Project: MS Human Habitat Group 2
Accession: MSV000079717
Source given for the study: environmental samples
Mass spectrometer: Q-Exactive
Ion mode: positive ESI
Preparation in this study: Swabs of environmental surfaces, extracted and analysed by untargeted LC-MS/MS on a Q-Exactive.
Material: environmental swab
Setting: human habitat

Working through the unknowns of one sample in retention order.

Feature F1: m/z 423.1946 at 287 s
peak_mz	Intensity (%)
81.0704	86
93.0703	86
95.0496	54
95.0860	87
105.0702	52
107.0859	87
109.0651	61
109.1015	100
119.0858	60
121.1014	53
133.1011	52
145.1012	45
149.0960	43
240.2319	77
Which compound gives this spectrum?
Formula candidates: C29H27O3+, score 0.51; C21H31N2O5S+, score 0.48. If C29H27O3+: fragments: 149.0960 C10H13O+, 145.1012 C11H13+, 133.1011 C10H13+, 121.1014 C9H13+, 119.0858 C9H11+, 109.1015 C8H13+, 109.0651 C7H9O+, 107.0859 C8H11+, 105.0702 C8H9+, 95.0860 C7H11+, 95.0496 C6H7O+, 93.0703 C7H9+, 81.0704 C6H9+.

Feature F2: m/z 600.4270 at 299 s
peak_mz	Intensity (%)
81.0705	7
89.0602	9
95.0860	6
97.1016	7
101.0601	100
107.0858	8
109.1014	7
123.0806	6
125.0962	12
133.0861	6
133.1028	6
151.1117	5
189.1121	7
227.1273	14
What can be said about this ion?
Fragments with one fitting formula: 151.1117 C10H15O+, 133.0861 C6H13O3+, 109.1014 C8H13+, 107.0858 C8H11+, 101.0601 C5H9O2+, 97.1016 C7H13+, 95.0860 C7H11+, 89.0602 C4H9O2+, 81.0705 C6H9+. Formula candidates: C36H58NO6+, score 0.49.

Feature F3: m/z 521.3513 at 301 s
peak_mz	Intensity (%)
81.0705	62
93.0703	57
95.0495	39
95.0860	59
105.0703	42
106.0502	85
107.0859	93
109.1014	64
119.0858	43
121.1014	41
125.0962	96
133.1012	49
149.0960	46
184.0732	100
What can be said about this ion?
Fragments with one fitting formula: 149.0960 C10H13O+, 133.1012 C10H13+, 121.1014 C9H13+, 119.0858 C9H11+, 109.1014 C8H13+, 107.0859 C8H11+, 106.0502 C3H8NO3+, 105.0703 C8H9+, 95.0860 C7H11+, 95.0495 C6H7O+, 93.0703 C7H9+, 81.0705 C6H9+.

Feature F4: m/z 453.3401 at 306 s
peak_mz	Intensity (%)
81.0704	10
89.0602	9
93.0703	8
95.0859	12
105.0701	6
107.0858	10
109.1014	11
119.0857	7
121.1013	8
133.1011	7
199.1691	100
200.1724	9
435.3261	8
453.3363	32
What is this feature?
Fragments with one fitting formula: 133.1011 C10H13+, 121.1013 C9H13+, 119.0857 C9H11+, 109.1014 C8H13+, 107.0858 C8H11+, 105.0701 C8H9+, 95.0859 C7H11+, 93.0703 C7H9+, 89.0602 C4H9O2+, 81.0704 C6H9+. Formula candidates: C27H49O3S+, score 0.49.

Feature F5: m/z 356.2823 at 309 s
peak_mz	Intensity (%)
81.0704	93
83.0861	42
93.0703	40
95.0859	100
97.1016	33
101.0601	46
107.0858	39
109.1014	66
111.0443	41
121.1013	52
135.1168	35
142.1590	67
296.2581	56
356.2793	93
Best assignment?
Fragments with one fitting formula: 142.1590 C9H20N+, 135.1168 C10H15+, 121.1013 C9H13+, 111.0443 C6H7O2+, 109.1014 C8H13+, 107.0858 C8H11+, 101.0601 C5H9O2+, 97.1016 C7H13+, 95.0859 C7H11+, 93.0703 C7H9+, 83.0861 C6H11+, 81.0704 C6H9+.

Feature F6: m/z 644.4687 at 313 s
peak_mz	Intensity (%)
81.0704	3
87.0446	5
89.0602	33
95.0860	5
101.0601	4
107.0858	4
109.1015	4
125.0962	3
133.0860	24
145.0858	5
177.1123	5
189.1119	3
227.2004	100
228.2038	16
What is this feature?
Tentative composition C32H67O12+. What was isolated is the M+1 isotope of that ion. Confidence 0.63.

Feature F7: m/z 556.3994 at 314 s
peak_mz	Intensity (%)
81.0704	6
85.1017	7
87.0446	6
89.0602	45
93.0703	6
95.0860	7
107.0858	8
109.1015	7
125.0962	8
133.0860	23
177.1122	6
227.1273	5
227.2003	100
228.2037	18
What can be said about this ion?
Fragments with one fitting formula: 133.0860 C6H13O3+, 109.1015 C8H13+, 107.0858 C8H11+, 95.0860 C7H11+, 93.0703 C7H9+, 89.0602 C4H9O2+, 87.0446 C4H7O2+, 85.1017 C6H13+, 81.0704 C6H9+. Often a marker: 133.0860 (polyethylene glycol unit), 89.0602 (polyethylene glycol unit); isomers are possible.

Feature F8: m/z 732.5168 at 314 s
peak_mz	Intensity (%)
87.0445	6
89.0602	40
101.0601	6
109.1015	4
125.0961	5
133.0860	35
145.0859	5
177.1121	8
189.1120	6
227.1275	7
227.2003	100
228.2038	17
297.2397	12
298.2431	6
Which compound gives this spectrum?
Formula candidates: C39H75NO9P+, score 0.82. If right, neutral C39H74NO9P, [M+H]+. If C39H75NO9P+: fragments: 227.2003 C14H27O2+, 227.1275 C12H19O4+, 189.1120 C9H17O4+, 145.0859 C7H13O3+, 101.0601 C5H9O2+, 87.0445 C4H7O2+.

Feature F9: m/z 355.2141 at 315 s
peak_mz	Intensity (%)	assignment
81.0704	5	C6H9+
83.0861	2
85.1017	7	C6H13+
89.0602	40	C4H9O2+
93.0703	2
95.0859	6	C7H11+
107.0706	100	C4H11O3+
108.0739	5
109.1014	5	C8H13+
121.1013	3
Annotation?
Tentatively 2-(2-dodecoxyethoxy)ethyl hydrogen sulfate, CCCCCCCCCCCCOCCOCCOS(=O)(=O)O or a related isomer (C16H34O6S, [M+H]+). Confidence 0.55.
Chance of each structure for C16H34O6S [M+H]+: 2-(2-dodecoxyethoxy)ethyl hydrogen sulfate, CCCCCCCCCCCCOCCOCCOS(=O)(=O)O (55%) | not listed (45%)

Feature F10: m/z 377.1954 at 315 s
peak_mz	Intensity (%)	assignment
81.0705	2
85.1017	5	C6H13+
89.0602	21	C4H9O2+
93.0704	2
95.0860	3
107.0859	2
116.0709	2
133.0860	10	C6H13O3+
239.1486	3
297.2398	100	C16H34NaO3+ loss of SO3
298.2431	22
302.2474	5
Which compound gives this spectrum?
Likely formula C16H34O6S ([M+Na]+, ion C16H34NaO6S+). Confidence 0.76.
Chance of each structure for C16H34O6S [M+Na]+: 2-(2-dodecoxyethoxy)ethyl hydrogen sulfate, CCCCCCCCCCCCOCCOCCOS(=O)(=O)O (45%) | not listed (55%)

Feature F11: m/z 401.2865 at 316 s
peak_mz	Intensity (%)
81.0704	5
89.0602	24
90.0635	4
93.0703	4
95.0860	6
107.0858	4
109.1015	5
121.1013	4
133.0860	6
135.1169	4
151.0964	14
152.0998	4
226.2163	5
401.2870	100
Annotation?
Fragments with one fitting formula: 135.1169 C10H15+, 133.0860 C6H13O3+, 121.1013 C9H13+, 109.1015 C8H13+, 107.0858 C8H11+, 95.0860 C7H11+, 93.0703 C7H9+, 89.0602 C4H9O2+, 81.0704 C6H9+. Often a marker: 133.0860 (polyethylene glycol unit), 89.0602 (polyethylene glycol unit); isomers are possible.

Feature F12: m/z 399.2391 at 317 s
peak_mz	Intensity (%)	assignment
83.0861	3
85.1017	16	C6H13+
89.0602	100	C4H9O2+
90.0634	5
97.1016	4	C7H13+
107.0705	6	C4H11O3+
133.0859	28	C6H13O3+
151.0964	74	C6H15O4+
152.0997	6
199.0728	4
226.2163	6
296.2942	4
319.2839	17	C18H39O4+ loss of SO3
320.2871	5
What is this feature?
Tentatively 2-[2-(2-dodecoxyethoxy)ethoxy]ethyl hydrogen sulfate, CCCCCCCCCCCCOCCOCCOCCOS(=O)(=O)O or a related isomer (C18H38O7S, [M+H]+). Class: Organic sulfuric acids and derivatives. Confidence 0.63.
Chance of each structure for C18H38O7S [M+H]+: 2-[2-(2-dodecoxyethoxy)ethoxy]ethyl hydrogen sulfate, CCCCCCCCCCCCOCCOCCOCCOS(=O)(=O)O (63%) | not listed (37%)

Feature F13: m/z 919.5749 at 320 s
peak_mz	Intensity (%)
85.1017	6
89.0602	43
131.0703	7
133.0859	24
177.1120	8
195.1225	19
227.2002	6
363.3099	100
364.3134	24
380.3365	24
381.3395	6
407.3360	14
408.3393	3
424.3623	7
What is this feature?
Fragments with one fitting formula: 133.0859 C6H13O3+, 131.0703 C6H11O3+, 89.0602 C4H9O2+, 85.1017 C6H13+. Often a marker: 133.0859 (polyethylene glycol unit), 89.0602 (polyethylene glycol unit); isomers are possible.

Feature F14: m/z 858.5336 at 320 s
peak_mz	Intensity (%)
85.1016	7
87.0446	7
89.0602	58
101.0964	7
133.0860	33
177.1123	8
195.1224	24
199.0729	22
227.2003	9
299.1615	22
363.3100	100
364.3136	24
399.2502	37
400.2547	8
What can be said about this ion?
Fragments with one fitting formula: 133.0860 C6H13O3+, 101.0964 C6H13O+, 89.0602 C4H9O2+, 87.0446 C4H7O2+, 85.1016 C6H13+. Often a marker: 133.0860 (polyethylene glycol unit), 89.0602 (polyethylene glycol unit); isomers are possible.

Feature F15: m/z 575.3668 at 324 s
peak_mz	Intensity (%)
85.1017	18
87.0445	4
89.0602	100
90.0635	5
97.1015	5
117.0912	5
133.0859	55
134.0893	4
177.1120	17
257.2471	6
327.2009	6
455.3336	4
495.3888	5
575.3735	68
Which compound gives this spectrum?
Fragments with one fitting formula: 133.0859 C6H13O3+, 117.0912 C6H13O2+, 89.0602 C4H9O2+, 85.1017 C6H13+. Often a marker: 133.0859 (polyethylene glycol unit), 89.0602 (polyethylene glycol unit); isomers are possible.
